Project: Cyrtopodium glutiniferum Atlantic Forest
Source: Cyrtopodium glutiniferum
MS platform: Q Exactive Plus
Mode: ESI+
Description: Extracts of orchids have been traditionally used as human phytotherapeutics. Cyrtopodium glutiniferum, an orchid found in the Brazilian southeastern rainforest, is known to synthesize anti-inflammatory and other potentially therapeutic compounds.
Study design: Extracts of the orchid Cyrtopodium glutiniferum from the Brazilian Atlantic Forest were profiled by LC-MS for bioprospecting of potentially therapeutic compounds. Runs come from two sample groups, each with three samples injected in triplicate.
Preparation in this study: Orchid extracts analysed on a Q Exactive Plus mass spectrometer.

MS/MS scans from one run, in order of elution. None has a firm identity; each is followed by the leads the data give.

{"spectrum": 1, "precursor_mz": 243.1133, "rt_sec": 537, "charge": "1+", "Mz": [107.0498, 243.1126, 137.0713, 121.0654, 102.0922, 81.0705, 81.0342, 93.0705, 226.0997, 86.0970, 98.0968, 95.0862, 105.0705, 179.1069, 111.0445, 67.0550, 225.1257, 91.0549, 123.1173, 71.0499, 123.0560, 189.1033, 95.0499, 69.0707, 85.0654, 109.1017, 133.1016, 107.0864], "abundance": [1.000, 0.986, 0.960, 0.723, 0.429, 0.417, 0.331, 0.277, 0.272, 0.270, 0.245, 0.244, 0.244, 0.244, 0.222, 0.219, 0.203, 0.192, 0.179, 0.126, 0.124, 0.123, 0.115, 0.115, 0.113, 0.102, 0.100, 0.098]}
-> Formula candidates: C14H15N2O2+, score 0.65. Assuming C14H15N2O2+: fragments: 189.1033 C11H13N2O+, 137.0713 C7H9N2O+, 133.1016 C10H13+, 123.0560 C6H7N2O+, 121.0654 C8H9O+, 111.0445 C6H7O2+, 107.0864 C8H11+, 107.0498 C7H7O+, 105.0705 C8H9+, 95.0862 C7H11+, 95.0499 C6H7O+, 93.0705 C7H9+, 91.0549 C7H7+, 85.0654 C5H9O+, 81.0705 C6H9+, 81.0342 C5H5O+, 71.0499 C4H7O+, 69.0707 C5H9+, 67.0550 C5H7+.

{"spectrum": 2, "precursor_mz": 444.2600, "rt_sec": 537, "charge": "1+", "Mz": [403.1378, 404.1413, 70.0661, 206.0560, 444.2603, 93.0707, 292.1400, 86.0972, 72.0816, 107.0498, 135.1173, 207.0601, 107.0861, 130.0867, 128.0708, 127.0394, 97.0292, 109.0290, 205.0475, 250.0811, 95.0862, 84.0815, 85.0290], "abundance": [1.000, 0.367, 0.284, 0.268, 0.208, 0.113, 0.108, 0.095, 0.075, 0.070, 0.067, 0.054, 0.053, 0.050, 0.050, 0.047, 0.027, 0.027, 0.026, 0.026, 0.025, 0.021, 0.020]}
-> Small ions: 135.1173 C10H15+, 107.0861 C8H11+, 107.0498 C7H7O+, 93.0707 C7H9+, 86.0972 C5H12N+, 72.0816 C4H10N+.

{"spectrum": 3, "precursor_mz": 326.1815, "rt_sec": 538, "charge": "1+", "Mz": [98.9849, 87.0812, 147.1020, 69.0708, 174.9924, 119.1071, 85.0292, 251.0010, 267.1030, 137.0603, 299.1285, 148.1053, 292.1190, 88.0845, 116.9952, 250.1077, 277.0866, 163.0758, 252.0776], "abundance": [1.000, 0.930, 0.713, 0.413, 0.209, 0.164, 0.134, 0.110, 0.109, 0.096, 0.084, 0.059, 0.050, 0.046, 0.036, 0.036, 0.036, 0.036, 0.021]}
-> Ion C13H28NO8+, likely [M+NH4]+ of C13H24O8; structure open.
Peaks: 147.1020: C7H15O3+; 137.0603: C8H9O2+; 119.1071: C6H15O2+; 87.0812: C5H11O+; 85.0292: C4H5O2+; 69.0708: C5H9+

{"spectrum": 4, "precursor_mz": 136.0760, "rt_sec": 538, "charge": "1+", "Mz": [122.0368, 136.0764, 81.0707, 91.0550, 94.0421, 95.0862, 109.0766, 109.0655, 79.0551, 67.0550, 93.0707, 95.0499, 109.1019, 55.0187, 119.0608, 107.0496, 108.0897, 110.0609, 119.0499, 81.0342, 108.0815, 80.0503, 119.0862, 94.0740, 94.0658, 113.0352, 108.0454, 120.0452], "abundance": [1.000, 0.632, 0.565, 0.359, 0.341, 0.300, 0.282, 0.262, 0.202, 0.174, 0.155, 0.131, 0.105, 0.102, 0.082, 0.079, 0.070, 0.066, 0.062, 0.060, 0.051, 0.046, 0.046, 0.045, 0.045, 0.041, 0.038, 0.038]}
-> The ion is C8H10NO+.
Peaks: 136.0764: C8H10NO+ precursor; 119.0499: C8H7O+ (loss of NH3); 110.0609: C6H8NO+ (loss of C2H2); 109.0655: C7H9O+ (loss of HCN); 108.0815: C7H10N+ (loss of CO); 107.0496: C7H7O+ (loss of CH3N); 95.0499: C6H7O+ (loss of C2H3N); 94.0658: C6H8N+ (loss of C2H2O); 94.0421: C6H6O+•; 93.0707: C7H9+ (loss of HNCO); 91.0550: C7H7+ (loss of CH3NO); 81.0707: C6H9+ (loss of C2HNO); 81.0342: C5H5O+ (loss of C3H5N); 80.0503: C5H6N+ (loss of C3H4O); 79.0551: C6H7+ (loss of C2H3NO); 67.0550: C5H7+ (loss of C3H3NO); 55.0187: C3H3O+ (loss of C5H7N)

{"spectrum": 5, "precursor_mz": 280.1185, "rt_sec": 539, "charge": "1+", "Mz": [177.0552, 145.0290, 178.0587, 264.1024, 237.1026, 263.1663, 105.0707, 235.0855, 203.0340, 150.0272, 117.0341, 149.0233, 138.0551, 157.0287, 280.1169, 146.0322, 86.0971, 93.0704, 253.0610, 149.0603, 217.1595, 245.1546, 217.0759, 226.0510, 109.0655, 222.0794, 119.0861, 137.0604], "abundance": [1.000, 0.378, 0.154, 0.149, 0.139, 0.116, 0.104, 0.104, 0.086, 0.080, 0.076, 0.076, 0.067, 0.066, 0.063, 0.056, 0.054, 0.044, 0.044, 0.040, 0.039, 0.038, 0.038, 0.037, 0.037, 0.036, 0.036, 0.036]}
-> Tentative composition C14H18NO5+.
Peaks: 280.1169: C14H18NO5+ precursor; 235.0855: C12H13NO4+•; 177.0552: C10H9O3+; 149.0603: C9H9O2+; 149.0233: C8H5O3+; 145.0290: C9H5O2+; 138.0551: C7H8NO2+; 117.0341: C8H5O+; 105.0707: C8H9+; 93.0704: C7H9+; 86.0971: C5H12N+

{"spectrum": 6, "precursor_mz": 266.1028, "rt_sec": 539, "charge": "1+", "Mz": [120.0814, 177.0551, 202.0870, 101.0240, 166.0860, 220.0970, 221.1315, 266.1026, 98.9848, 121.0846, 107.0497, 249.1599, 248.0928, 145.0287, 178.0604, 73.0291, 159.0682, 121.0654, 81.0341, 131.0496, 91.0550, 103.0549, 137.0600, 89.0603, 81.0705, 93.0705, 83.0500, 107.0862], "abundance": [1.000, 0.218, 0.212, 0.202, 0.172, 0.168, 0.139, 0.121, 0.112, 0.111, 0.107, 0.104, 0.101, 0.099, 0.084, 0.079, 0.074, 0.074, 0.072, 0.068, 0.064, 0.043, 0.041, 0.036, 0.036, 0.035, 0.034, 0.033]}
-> Likely N-succinyl-phenylalanine, O=C(O)CCC(=O)NC(Cc1ccccc1)C(=O)O (C13H15NO5, [M+H]+). Class: Carboxylic acids and derivatives.
Chance of each structure for C13H15NO5 [M+H]+: 71% N-succinyl-phenylalanine, O=C(O)CCC(=O)NC(Cc1ccccc1)C(=O)O; 29% none of these
Peaks: 266.1026: C13H16NO5+ precursor; 248.0928: C13H14NO4+ (loss of H2O); 220.0970: C12H14NO3+ (loss of CH2O2); 202.0870: C12H12NO2+ (loss of CH2O2 + H2O); 177.0551: C10H9O3+ (loss of C3H7NO2); 145.0287: C9H5O2+; 137.0600: C8H9O2+; 131.0496: C9H7O+; 121.0654: C8H9O+; 120.0814: C8H10N+ phenylalanine immonium; 107.0497: C7H7O+; 103.0549: C8H7+; 101.0240: C4H5O3+; 91.0550: C7H7+ benzyl/tropylium; 81.0341: C5H5O+; 73.0291: C3H5O2+

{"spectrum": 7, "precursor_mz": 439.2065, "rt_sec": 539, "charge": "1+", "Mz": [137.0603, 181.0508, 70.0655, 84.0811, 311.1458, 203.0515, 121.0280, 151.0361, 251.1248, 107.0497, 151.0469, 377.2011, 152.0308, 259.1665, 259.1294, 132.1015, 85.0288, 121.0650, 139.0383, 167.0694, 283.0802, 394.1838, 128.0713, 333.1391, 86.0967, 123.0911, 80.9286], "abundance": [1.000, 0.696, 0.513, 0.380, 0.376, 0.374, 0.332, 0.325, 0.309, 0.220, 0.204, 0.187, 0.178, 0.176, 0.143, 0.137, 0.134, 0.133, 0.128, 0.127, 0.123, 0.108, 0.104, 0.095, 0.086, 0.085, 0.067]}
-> Small ions: 137.0603 C8H9O2+, 128.0713 C6H10NO2+, 121.0650 C8H9O+, 107.0497 C7H7O+, 86.0967 C5H12N+, 85.0288 C4H5O2+, 84.0811 C5H10N+, 70.0655 C4H8N+. Possible markers: 84.0811 (lysine or pipecolate immonium), 70.0655 (proline immonium).

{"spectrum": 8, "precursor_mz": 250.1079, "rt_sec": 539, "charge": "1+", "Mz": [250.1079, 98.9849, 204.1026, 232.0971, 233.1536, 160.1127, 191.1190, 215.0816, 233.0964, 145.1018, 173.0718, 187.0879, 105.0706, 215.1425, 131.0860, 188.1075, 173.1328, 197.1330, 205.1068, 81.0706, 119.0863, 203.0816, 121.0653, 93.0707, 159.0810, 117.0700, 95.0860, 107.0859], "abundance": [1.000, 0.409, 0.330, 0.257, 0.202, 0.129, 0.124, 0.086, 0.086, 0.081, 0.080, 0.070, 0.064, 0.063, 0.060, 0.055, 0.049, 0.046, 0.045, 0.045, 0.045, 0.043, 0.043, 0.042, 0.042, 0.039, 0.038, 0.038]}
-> Tentative composition C13H16NO4+. Another ion of the same compound would help confirm this.
